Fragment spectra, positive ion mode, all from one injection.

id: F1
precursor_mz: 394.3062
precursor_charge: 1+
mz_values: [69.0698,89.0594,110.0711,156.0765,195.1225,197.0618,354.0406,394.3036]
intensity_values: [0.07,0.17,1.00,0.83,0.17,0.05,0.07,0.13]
Likely formula C22H39N3O3 ([M+H]+, ion C22H40N3O3+). Likely class: Carboxylic acids and derivatives. RT = 9.3 min.
Possible structures for C22H39N3O3 [M+H]+ (probability): 0.30 C16:0 N-Acyl Histidine, CCCCCCCCCCCCCCCC(=O)NC(Cc1cnc[nH]1)C(=O)O; 0.70 none of these

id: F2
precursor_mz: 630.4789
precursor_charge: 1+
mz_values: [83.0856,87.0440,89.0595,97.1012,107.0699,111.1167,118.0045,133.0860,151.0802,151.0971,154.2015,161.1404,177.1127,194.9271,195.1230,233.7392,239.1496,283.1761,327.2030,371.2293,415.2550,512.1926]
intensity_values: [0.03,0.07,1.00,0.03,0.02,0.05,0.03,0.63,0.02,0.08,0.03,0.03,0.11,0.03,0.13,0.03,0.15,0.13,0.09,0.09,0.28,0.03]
Likely formula C31H64O11 ([M+NH4]+, ion C31H68NO11+). RT = 9.5 min.
Possible structures for C31H64O11 [M+NH4]+ (probability): 0.35 CCCCCCCCCCCOCCOCCOCCOCCOCCOCCOCCOCCOCCOCCO; 0.07 CCCCCC(CCCCC)OCCOCCOCCOCCOCCOCCOCCOCCOCCOCCO; 0.58 none of these

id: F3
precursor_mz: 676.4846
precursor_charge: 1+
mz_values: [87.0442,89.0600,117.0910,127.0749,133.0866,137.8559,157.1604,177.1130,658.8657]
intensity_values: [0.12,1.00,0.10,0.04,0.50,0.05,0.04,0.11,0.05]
Tentatively CCCCCCCCOCCOCCOCCOCCOCCOCCOCCOCCOCCOCCOCCOCCO (C32H66O13, [M+NH4]+). Likely class: Organooxygen compounds. RT = 9.4 min.
Possible structures for C32H66O13 [M+NH4]+ (probability): 0.69 CCCCCCCCOCCOCCOCCOCCOCCOCCOCCOCCOCCOCCOCCOCCO; 0.31 none of these

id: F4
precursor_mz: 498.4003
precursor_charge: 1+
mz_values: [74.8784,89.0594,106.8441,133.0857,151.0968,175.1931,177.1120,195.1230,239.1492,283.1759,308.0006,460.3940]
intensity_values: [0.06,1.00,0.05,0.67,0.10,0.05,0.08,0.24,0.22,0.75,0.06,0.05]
Best ion formula, uncertain: C25H56NO8+. RT = 9.3 min.
Possible structures for C25H52O8 [M+NH4]+ (probability): 0.09 OCCCCCCCCCCCCCOCCOCCOCCOCCOCCOCCO (in silico); 0.03 CCCCCCCCCCCC(O)COCCOCCOCCOCCOCCOCCO (in silico); 0.88 none of these

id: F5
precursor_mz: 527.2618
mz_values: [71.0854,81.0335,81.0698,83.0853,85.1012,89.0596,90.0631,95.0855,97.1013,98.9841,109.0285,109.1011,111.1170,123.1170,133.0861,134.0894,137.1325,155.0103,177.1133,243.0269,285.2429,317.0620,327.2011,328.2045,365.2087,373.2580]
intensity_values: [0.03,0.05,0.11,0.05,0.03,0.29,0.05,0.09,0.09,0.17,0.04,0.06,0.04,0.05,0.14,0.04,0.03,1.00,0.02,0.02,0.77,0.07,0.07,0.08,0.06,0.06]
Tentatively the lipid LPI 14:0 (C23H45O12P, [M+H-H2O]+). RT = 9.7 min

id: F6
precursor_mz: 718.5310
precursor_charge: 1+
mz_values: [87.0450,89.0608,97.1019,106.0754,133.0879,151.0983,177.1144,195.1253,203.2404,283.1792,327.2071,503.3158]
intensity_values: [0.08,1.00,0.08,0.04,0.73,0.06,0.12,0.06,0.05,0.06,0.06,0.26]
Best ion formula, uncertain: C35H76NO13+. This scan alone may not settle the call. RT = 9.5 min

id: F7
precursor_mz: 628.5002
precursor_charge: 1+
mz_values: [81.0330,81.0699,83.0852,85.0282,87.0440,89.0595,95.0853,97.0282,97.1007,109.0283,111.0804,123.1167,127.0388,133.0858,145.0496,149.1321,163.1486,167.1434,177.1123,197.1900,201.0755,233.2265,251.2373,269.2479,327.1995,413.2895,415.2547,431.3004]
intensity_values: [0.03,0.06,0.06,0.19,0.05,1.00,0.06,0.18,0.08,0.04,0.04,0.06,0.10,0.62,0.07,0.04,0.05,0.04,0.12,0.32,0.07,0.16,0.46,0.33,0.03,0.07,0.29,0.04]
Best ion formula, uncertain: C32H70NO10+. RT = 9.6 min.
Possible structures for C32H66O10 [M+NH4]+ (probability): 0.31 CCCCCCCCCCCCCCOCCOCCOCCOCCOCCOCCOCCOCCOCCO; 0.69 none of these

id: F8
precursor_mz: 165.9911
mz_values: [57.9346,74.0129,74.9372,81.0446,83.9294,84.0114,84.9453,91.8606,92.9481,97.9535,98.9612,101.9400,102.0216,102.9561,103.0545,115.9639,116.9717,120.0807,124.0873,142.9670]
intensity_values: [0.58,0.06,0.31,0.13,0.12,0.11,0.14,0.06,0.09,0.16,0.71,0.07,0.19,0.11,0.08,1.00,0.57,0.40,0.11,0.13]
Likely inorganic or metal-containing ion. RT = 9.4 min

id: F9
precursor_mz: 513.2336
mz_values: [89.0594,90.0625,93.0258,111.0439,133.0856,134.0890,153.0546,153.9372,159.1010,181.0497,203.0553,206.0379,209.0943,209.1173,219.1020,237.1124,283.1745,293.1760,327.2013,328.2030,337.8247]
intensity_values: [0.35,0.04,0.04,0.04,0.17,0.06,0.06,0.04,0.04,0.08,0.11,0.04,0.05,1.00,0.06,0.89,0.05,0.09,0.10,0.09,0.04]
Low-mass fragments fit 153.0546 C8H9O3+, 133.0856 C6H13O3+, 89.0594 C4H9O2+. RT = 9.7 min

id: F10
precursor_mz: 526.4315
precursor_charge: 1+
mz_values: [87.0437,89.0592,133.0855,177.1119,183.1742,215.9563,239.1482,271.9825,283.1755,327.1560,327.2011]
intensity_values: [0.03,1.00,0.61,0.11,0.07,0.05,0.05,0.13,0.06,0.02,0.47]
Likely formula C27H56O8 ([M+NH4]+, ion C27H60NO8+). Likely class: Organooxygen compounds. RT = 9.5 min.
Possible structures for C27H56O8 [M+NH4]+ (probability): 0.18 CCCCCCCCCCCCCOCCOCCOCCOCCOCCOCCOCCO; 0.06 CCCCCCCCCCCC(C)OCCOCCOCCOCCOCCOCCOCCO (in silico); 0.76 none of these

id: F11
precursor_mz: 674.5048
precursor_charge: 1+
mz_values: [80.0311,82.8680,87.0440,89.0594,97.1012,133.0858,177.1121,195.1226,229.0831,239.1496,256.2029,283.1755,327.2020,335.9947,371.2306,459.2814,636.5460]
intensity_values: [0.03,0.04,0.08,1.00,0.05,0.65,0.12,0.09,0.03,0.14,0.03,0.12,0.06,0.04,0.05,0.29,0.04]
Best ion formula, uncertain: C33H72NO12+. RT = 9.5 min.
Possible structures for C33H68O12 [M+NH4]+ (probability): 0.24 CCCCCCCCCCCOCCOCCOCCOCCOCCOCCOCCOCCOCCOCCOCCO; 0.76 none of these

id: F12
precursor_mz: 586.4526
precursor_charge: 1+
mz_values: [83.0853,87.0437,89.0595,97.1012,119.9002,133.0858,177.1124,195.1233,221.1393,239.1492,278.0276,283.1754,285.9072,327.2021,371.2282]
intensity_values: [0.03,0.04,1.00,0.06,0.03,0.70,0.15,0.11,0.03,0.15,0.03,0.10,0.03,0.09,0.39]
Likely formula C29H60O10 ([M+NH4]+, ion C29H64NO10+). RT = 9.5 min

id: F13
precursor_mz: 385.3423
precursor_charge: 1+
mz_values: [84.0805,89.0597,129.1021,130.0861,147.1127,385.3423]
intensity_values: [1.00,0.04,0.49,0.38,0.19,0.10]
[M+H]+ of C22H44N2O3; probably Lys-C16:0, CCCCCCCCCCCCCCCC(=O)NC(CCCCN)C(=O)O or a near isomer. Likely class: Carboxylic acids and derivatives. RT = 9.3 min.
Possible structures for C22H44N2O3 [M+H]+ (probability): 0.76 Lys-C16:0, CCCCCCCCCCCCCCCC(=O)NC(CCCCN)C(=O)O; 0.04 2-amino-6-(hexadecanoylamino)hexanoic acid, CCCCCCCCCCCCCCCC(=O)NCCCCC(N)C(=O)O; 0.20 none of these

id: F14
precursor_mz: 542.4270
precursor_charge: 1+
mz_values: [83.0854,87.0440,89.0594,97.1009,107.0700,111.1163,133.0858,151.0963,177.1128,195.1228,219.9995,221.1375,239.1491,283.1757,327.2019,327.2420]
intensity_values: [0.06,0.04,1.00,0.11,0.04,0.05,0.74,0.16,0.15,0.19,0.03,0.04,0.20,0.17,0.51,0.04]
Likely formula C27H56O9 ([M+NH4]+, ion C27H60NO9+). RT = 9.5 min.
Possible structures for C27H56O9 [M+NH4]+ (probability): 0.14 CCCCCCCCCCCOCCOCCOCCOCCOCCOCCOCCOCCO; 0.86 none of these

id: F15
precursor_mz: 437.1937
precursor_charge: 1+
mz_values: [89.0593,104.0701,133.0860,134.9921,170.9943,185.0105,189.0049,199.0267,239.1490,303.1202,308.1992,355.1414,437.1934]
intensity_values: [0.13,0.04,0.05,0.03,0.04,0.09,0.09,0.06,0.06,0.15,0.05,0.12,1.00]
Best ion formula, uncertain: C24H30NaO6+. This scan alone may not settle the call. RT = 9.5 min

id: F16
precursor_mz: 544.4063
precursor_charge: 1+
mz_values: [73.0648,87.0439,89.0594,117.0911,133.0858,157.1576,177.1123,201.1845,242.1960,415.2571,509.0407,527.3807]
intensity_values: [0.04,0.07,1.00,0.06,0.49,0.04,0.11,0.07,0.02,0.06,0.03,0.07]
Tentatively CCCCCCCCOCCOCCOCCOCCOCCOCCOCCOCCOCCO (C26H54O10, [M+NH4]+). Likely class: Organooxygen compounds. RT = 9.4 min.
Possible structures for C26H54O10 [M+NH4]+ (probability): 0.66 CCCCCCCCOCCOCCOCCOCCOCCOCCOCCOCCOCCO; 0.04 CCCCC(CC)COCCOCCOCCOCCOCCOCCOCCOCCOCCO; 0.30 none of these

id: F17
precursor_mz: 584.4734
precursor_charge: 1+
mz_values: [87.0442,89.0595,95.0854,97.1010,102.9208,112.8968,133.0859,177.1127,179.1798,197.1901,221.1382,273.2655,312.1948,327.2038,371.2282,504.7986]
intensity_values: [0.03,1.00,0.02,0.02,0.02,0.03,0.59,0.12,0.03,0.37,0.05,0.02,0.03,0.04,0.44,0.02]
Tentatively CCCCCCCCCCCCCCOCCOCCOCCOCCOCCOCCOCCOCCO or a related isomer (C30H62O9, [M+NH4]+). Likely class: Organooxygen compounds. RT = 9.6 min.
Possible structures for C30H62O9 [M+NH4]+ (probability): 0.58 CCCCCCCCCCCCCCOCCOCCOCCOCCOCCOCCOCCOCCO; 0.42 none of these

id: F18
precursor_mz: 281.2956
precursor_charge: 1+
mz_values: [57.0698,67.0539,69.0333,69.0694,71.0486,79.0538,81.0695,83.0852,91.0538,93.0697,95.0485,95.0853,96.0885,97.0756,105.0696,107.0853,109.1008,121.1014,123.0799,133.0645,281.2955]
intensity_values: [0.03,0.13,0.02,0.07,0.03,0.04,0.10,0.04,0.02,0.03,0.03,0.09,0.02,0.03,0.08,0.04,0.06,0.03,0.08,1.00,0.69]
Low-mass fragments fit 109.1008 C8H13+, 95.0853 C7H11+, 81.0695 C6H9+, 69.0694 C5H9+, 67.0539 C5H7+. RT = 9.6 min

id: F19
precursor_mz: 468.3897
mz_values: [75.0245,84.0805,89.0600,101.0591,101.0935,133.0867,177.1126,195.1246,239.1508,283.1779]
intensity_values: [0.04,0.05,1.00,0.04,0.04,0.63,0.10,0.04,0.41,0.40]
Likely formula C24H50O7 ([M+NH4]+, ion C24H54NO7+). RT = 9.5 min

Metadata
Sample origin: Amycolatopsis japonicum
MS platform: Orbitrap ID-X
Preparation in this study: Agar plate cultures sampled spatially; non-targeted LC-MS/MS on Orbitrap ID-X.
Setting: agar plate
Title: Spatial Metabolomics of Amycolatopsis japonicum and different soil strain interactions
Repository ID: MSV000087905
